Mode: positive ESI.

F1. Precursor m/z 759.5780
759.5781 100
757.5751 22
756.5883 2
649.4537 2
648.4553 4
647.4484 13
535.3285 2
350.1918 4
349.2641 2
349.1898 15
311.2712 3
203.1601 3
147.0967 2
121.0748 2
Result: Unknown. Observed at 721 s.

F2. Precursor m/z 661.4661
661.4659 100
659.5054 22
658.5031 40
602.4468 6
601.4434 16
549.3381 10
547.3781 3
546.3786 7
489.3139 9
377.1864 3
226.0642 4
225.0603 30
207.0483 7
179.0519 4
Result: Tentative composition C37H66NaO8+. Observed at 614 s.

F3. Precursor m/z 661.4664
661.4658 100 precursor
659.5010 7
658.4992 12
602.4458 3
601.4451 10
550.3417 4
549.3384 14 C29H50NaO8+
489.3164 6
437.2088 3
377.1863 3
226.0640 3
225.0602 16 C7H13O8+
207.0468 4 C5H12NaO7+
179.0497 2 C13H7O+
Result: Tentative composition C37H66NaO8+. Confidence 0.59. Observed at 610 s.

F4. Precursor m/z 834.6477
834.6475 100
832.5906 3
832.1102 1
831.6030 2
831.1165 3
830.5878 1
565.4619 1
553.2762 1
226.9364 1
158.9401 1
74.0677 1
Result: Tentative composition C47H89NNaO9+. Another ion of the same compound would help confirm this. Observed at 674 s.

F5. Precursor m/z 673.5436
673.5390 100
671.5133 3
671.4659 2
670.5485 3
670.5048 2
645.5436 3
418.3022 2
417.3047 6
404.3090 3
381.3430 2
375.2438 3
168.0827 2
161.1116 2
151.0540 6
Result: Tentative composition C42H73O6+. A better scan would help confirm this. Observed at 627 s.

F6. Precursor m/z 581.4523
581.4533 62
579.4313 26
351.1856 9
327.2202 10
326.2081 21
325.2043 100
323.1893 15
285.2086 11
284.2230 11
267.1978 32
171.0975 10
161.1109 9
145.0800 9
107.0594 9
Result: Not annotated. Observed at 595 s.

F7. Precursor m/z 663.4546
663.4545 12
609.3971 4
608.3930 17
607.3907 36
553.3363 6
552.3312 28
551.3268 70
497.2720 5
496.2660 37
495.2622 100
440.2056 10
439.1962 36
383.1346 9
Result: Ion formula C42H64O4P+; adduct and structure open. A better scan would help confirm this. Observed at 661 s.

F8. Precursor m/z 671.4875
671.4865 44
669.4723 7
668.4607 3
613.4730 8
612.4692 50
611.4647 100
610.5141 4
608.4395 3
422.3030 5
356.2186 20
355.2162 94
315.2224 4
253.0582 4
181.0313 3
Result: Tentatively Uvaricin, CCCCCCCCCCC(OC(C)=O)C1CCC(C2CCC(C(O)CCCCCCCCCCCCC3=CC(C)OC3=O)O2)O1 or a related isomer (C39H68O7, [M+Na]+). Observed at 601 s.

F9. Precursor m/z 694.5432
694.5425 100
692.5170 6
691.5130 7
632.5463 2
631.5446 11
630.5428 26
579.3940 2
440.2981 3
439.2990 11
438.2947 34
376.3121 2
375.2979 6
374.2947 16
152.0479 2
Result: Likely inorganic or metal-containing ion. A better scan would help confirm this. Confidence 0.72. Observed at 643 s.

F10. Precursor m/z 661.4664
661.4656 100 precursor
659.5038 8
658.5009 15
602.4480 7
601.4437 18 C35H62NaO6+ (loss of C2H4O2)
550.3428 4
549.3386 10 C29H50NaO8+
546.3754 4
489.3158 10
377.1856 4
226.0638 4
225.0603 31 C7H13O8+
207.0480 7 C5H12NaO7+
179.0507 3
Result: Tentative composition C37H66NaO8+. Confidence 0.59. Observed at 612 s.

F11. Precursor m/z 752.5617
612.5407 7
611.5397 10 C41H71O3+
393.2899 7
392.2843 29
362.2675 26
361.2649 100
349.1895 10
307.2885 10
294.3026 9
269.2134 8
203.1615 10
121.0772 5
119.0606 5
95.0576 6
Result: Ion formula C43H79NO7P+; adduct and structure open. Likely class: Glycerophospholipids. A better scan would help confirm this. Confidence 0.95. Observed at 728 s.

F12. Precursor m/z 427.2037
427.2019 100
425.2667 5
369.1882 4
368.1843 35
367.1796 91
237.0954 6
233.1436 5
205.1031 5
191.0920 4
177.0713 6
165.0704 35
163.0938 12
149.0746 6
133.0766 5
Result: Small ions: 165.0704 C13H9+, 133.0766 C8H9N2+. Observed at 611 s.

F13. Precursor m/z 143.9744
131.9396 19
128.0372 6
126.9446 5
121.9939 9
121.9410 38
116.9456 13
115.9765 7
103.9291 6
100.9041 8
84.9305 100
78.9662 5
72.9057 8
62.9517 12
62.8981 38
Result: Likely inorganic or metal-containing ion. Confidence 0.80. Observed at 741 s.

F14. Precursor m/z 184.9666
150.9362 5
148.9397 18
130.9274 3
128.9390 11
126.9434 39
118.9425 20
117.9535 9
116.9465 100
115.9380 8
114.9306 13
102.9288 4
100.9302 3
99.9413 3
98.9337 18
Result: Likely inorganic or metal-containing ion. Confidence 0.80. Observed at 736 s.

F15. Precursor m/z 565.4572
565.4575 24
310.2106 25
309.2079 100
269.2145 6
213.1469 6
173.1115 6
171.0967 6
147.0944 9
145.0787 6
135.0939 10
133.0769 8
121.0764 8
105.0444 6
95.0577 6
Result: Small ions: 121.0764 C7H9N2+, 105.0444 C6H5N2+. Observed at 682 s.

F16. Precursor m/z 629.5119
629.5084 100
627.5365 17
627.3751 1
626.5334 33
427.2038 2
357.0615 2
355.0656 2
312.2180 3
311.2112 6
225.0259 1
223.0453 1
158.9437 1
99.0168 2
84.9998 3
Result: Likely inorganic or metal-containing ion. Confidence 0.80. Observed at 707 s.

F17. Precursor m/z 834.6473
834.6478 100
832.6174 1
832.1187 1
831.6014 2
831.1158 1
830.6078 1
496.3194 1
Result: Tentative composition C47H89NNaO9+. Another ion of the same compound would help confirm this. Observed at 672 s.

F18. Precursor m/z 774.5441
774.5437 91 precursor
772.5782 11
733.5069 13
732.5042 45
731.5012 100 C41H73NaO7P+ (loss of C2H5N)
634.5255 21
633.5234 47
611.5408 15 C41H71O3+
463.2170 24
307.2870 25
184.0543 48
163.9878 67
145.9762 8
120.9412 26
Result: Tentatively the lipid PE O-38:5 (C43H78NO7P, [M+Na]+). Another ion of the same compound would help confirm this. Confidence 0.65. Observed at 729 s.

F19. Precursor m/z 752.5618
689.5010 7
611.5409 10 C41H71O3+
393.2878 6
392.2848 25
362.2691 23
361.2660 100
307.2884 12
294.3043 11
269.2136 7
203.1623 10
184.0548 6
135.0929 5
133.0769 5
121.0757 5
Result: Ion formula C43H79NO7P+; adduct and structure open. Likely class: Glycerophospholipids. A better scan would help confirm this. Confidence 0.95. Observed at 731 s.

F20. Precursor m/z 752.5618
611.5383 11 C41H71O3+
393.2894 5
392.2846 29
362.2690 25
361.2660 100
330.2679 7
321.3032 5
307.2881 15
294.3058 7
269.2104 6 C16H29O3+
203.1632 10 C11H23O3+
184.0552 12
129.0299 5
105.0452 5
Result: Tentative composition C43H79NO7P+. A better scan would help confirm this. Confidence 0.88. Observed at 735 s.

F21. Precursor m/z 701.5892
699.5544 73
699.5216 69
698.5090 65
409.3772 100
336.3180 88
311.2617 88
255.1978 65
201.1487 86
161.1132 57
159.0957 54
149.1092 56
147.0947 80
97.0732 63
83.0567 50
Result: Unassigned. Observed at 645 s.

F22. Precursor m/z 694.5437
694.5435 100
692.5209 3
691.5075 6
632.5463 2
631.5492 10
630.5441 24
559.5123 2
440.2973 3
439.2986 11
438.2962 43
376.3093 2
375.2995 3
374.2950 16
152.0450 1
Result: Likely inorganic or metal-containing ion. A better scan would help confirm this. Confidence 0.78. Observed at 644 s.

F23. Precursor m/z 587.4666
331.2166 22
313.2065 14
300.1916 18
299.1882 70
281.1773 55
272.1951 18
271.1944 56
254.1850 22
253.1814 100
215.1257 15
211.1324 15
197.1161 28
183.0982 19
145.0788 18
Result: Not annotated. Observed at 636 s.

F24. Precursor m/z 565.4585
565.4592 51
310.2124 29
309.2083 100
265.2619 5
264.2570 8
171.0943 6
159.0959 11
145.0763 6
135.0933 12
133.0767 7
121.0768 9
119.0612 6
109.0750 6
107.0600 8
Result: Small ions: 145.0763 C9H9N2+, 107.0600 C6H7N2+. Observed at 678 s.

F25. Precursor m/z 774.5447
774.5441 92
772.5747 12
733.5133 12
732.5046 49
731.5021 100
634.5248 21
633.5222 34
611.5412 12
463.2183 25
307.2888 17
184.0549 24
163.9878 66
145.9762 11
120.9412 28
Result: Tentative composition C43H78NNaO7P+. Another ion of the same compound would help confirm this. Observed at 727 s.

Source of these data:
Organism: Sarcophyton glaucum
Acquired on: maXis
Study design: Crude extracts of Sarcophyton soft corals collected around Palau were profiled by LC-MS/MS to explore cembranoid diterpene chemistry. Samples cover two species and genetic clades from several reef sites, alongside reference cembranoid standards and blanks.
Setting: Peleliu
Extract: dichloromethane-methanol (1:1)
Method: C18 reverse phase, ESI positive, maXis
Latitude and longitude as deposited: 6.98 N, 134.22 E
Material: soft coral crude extract
Strain: S. glaucum clade F
Dataset: Sarcophyton coral samples from Palau
Keywords: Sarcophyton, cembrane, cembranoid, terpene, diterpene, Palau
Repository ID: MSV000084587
